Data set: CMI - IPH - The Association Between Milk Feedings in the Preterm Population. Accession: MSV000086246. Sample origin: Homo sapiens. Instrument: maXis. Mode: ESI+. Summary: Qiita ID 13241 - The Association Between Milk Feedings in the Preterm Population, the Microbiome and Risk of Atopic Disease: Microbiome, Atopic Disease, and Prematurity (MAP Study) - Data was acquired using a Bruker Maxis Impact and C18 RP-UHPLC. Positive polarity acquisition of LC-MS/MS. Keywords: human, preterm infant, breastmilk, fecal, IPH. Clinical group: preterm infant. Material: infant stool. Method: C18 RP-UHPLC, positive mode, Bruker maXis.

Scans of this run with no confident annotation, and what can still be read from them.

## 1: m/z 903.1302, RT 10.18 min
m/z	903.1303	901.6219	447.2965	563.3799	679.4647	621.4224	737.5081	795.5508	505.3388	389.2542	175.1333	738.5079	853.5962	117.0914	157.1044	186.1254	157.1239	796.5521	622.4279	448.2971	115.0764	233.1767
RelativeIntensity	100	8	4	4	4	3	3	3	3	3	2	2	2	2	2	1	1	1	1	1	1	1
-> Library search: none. No formula scored well. Low-mass fragments fit 157.1239 C9H17O2+, 115.0764 C6H11O2+.

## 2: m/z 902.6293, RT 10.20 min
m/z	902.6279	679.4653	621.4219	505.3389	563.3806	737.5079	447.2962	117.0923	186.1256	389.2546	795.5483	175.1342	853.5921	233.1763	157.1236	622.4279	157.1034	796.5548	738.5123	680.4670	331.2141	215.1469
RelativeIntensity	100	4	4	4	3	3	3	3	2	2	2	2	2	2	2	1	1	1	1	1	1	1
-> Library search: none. No formula scored well. Low-mass fragments fit 157.1236 C9H17O2+, 117.0923 C6H13O2+.

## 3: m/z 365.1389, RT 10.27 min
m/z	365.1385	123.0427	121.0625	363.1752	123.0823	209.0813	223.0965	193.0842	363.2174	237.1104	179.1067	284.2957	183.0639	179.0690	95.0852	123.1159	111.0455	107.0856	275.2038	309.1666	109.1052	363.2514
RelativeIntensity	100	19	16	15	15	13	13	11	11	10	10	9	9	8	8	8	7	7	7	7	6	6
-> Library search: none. No formula scored well. Low-mass fragments fit 111.0455 C6H7O2+, 107.0856 C8H11+, 95.0852 C7H11+.

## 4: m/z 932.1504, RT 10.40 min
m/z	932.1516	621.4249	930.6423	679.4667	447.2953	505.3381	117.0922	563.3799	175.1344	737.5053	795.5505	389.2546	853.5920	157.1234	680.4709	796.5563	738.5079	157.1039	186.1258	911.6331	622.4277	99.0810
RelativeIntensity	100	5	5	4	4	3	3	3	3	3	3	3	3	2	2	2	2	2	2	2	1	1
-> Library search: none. No formula scored well. Low-mass fragments fit 157.1234 C9H17O2+, 117.0922 C6H13O2+.

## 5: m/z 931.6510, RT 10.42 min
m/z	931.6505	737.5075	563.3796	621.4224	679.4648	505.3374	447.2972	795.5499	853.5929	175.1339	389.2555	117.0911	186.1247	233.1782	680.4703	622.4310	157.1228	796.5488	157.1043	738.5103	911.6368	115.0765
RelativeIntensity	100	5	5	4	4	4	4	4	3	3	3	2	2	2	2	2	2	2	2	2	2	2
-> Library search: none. No formula scored well. Low-mass fragments fit 115.0765 C6H11O2+.

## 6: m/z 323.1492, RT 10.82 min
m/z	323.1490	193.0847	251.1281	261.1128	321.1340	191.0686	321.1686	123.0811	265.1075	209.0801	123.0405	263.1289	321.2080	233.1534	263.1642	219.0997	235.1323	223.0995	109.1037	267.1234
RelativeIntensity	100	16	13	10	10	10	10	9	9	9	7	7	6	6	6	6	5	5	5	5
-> Tentative composition C17H23O6+. This scan alone may not settle the call.
Peak assignments: 323.1490 = precursor; 267.1234 = C14H19O5+; 265.1075 = C14H17O5+; 263.1289 = C15H19O4+; 261.1128 = C15H17O4+; 251.1281 = C14H19O4+; 235.1323 = C14H19O3+; 233.1534 = C15H21O2+; 209.0801 = C11H13O4+; 123.0811 = C8H11O+

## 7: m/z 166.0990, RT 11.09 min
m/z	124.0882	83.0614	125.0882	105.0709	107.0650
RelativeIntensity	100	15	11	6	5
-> Tentative composition C8H12N3O+.
Peak assignments: 124.0882 = C6H10N3+; 83.0614 = C4H7N2+

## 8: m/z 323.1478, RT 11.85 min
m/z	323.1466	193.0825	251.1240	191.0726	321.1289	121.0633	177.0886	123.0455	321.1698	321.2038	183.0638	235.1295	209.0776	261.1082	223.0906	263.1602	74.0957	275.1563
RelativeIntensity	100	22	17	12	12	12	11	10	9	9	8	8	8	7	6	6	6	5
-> Tentative composition C15H24NaO6+. The call may need more than this one scan.
